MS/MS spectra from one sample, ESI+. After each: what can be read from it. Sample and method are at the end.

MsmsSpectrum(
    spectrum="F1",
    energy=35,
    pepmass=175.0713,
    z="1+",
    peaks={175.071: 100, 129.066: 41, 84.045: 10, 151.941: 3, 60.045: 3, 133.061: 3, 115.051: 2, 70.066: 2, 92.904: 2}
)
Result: Peaks explained: 129.066 C5H9N2O2+, 84.045 C4H6NO+, 60.045 C2H6NO+. Ion C6H11N2O4+, likely [M+H]+ of C6H10N2O4; structure open. (p = 0.70). Retention 682 s.

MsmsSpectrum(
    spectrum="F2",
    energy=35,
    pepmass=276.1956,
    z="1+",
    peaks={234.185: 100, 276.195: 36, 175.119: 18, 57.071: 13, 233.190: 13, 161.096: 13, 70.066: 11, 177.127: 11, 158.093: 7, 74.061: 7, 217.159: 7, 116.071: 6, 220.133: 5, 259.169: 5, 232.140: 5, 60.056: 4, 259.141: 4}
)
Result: Main product ions: 234.185 C15H24NO+, 233.190 C16H25O+, 177.127 C12H17O+, 161.096 C11H13O+, 70.066 C4H8N+, 57.071 C4H9+. Best ion formula, uncertain: C17H26NO2+. (p = 0.56). Retention 748 s.
Possible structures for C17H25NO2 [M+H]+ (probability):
  CC(C)(C)c1cc(C2CC(=O)N2)cc(C(C)(C)C)c1O (in silico): 14%
  not listed: 86%

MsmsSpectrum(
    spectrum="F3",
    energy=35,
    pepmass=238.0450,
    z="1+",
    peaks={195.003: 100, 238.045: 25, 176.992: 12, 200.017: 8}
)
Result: Likely glycerol-3-phosphoethanolamine, NCCOP(=O)(O)OCC(O)CO (C5H14NO6P, [M+Na]+). (p = 0.73). Retention 735 s.
Possible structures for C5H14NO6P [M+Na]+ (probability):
  glycerol-3-phosphoethanolamine, NCCOP(=O)(O)OCC(O)CO: 73%
  not listed: 27%

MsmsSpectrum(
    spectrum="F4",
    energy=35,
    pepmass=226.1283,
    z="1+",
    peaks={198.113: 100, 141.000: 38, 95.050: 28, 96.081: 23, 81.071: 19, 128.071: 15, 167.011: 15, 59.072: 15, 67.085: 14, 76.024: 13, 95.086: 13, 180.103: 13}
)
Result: Low-mass fragments fit 96.081 C6H10N+, 95.050 C6H7O+, 81.071 C6H9+. Retention 676 s.

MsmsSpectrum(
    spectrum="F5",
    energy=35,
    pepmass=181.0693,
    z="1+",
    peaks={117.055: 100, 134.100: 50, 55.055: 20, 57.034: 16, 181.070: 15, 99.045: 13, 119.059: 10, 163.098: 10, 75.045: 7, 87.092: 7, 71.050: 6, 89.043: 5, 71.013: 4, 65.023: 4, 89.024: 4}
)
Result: Low-mass fragments fit 117.055 C5H9O3+. Retention 670 s.

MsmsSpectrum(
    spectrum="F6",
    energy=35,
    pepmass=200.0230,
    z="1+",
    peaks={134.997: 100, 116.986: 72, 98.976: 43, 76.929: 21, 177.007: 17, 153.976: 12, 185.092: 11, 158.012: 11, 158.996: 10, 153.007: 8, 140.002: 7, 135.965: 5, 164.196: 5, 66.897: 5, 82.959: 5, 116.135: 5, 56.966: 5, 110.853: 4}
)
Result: Probably not a sample metabolite as such: calcium adduct ion, CaC6H10NO4+. (p = 0.93). Retention 689 s.

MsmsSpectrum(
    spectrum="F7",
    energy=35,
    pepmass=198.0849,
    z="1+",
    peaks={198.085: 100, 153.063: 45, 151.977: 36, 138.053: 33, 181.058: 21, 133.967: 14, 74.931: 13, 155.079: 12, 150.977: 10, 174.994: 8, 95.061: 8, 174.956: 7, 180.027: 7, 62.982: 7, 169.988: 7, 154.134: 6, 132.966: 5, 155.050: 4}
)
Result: Fragment formulas: 181.058 C6H10N2NaO3+, 155.079 C5H12N2NaO2+, 153.063 C5H10N2NaO2+, 138.053 C5H9NNaO2+. Ion C6H13N3NaO3+, likely [M+Na]+ of C6H13N3O3; structure open. Retention 756 s.

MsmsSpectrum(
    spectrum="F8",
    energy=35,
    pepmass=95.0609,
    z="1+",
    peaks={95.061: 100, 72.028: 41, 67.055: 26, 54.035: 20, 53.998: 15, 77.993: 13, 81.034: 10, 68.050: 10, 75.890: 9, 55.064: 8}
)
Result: Low-mass fragments fit 68.050 C4H6N+. The spectrum may be mixed. Retention 679 s.

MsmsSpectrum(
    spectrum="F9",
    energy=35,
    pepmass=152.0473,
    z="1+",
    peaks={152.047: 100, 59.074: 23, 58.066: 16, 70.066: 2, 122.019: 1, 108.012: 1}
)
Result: [M+K]+ of C6H11NO; best candidate, uncertain: Caprolactam, OC1=NCCCCC1. This ion alone may not settle the call. (p = 0.67). Retention 687 s.

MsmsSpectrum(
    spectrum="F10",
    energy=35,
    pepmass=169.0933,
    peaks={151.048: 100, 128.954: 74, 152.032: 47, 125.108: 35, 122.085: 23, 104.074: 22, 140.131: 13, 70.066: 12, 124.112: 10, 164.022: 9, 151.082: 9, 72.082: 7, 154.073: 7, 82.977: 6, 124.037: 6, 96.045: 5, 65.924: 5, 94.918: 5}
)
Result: Low-mass fragments fit 124.112 C8H14N+. The spectrum may be mixed. Retention 711 s.

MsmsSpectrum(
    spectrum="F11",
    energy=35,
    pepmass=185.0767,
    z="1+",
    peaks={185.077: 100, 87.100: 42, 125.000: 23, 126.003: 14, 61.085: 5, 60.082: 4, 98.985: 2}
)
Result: Composition C5H15NO4P+; not identified further. The selected precursor is its M+1 isotope peak. Retention 769 s.

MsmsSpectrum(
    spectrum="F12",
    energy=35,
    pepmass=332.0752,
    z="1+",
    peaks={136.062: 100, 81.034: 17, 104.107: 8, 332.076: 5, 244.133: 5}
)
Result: Low-mass fragments fit 136.062 C5H6N5+, 104.107 C5H14NO+, 81.034 C5H5O+. Commonly read as 136.062 (protonated adenine), though other structures fit. Retention 687 s.

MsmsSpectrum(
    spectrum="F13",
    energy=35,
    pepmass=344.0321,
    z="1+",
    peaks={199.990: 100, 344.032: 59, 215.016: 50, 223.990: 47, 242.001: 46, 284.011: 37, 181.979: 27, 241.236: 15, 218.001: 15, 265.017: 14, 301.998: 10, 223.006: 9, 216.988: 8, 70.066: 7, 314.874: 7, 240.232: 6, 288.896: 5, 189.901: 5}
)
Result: Mass differences fit C2H4O2 to 284.011, C6H10O5 to 181.979. Low-mass fragments fit 70.066 C4H8N+. Retention 695 s.

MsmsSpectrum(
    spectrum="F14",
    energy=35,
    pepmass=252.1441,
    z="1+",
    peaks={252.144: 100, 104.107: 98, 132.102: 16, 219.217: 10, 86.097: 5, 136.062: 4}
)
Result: Peaks explained: 132.102 C6H14NO2+, 104.107 C5H14NO+, 86.097 C5H12N+. Ion C10H22NO6+, likely [M]+ of C10H22NO6; structure open. (p = 0.78). Retention 707 s.
Possible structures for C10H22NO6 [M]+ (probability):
  C[N+](C)(C)CCOC(=O)C(O)C(O)C(O)CO (in silico): 20%
  not listed: 80%

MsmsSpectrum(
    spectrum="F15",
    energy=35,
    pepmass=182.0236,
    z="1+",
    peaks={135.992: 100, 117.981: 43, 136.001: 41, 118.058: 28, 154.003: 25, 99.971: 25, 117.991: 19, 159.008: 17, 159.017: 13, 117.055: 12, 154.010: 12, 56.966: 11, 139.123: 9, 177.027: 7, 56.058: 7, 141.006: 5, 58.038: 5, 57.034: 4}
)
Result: Low-mass fragments fit 117.055 C5H9O3+. The spectrum may be mixed. Retention 682 s.

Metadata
Instrument: Q Exactive
This injection: setting: Puget Sound seawater, 8 m depth, summer; treatment: 13C7,15N-labelled homarine; time: 24 hours; dose: 90 nM; method: HILIC positive mode DDA; latitude and longitude as deposited: 48.15 N, 123.01 W; material: marine particulate matter on filter
Project: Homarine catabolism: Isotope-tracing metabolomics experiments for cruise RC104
